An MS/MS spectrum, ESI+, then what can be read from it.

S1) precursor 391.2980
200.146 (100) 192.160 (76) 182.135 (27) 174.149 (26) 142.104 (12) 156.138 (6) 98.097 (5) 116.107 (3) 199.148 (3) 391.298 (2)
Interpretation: Low-mass fragments fit 174.149 C9H20NO2+, 98.097 C6H12N+. Retention time: 1.0 min.

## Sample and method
Mass spectrometer: Q Exactive HF
Study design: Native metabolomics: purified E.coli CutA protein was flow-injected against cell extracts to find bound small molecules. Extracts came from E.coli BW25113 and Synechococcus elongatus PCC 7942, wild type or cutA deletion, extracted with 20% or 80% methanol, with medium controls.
Medium: BG11
Extract: 80% methanol
Treatment: CutA protein flow injection
Run type: medium control
Dataset: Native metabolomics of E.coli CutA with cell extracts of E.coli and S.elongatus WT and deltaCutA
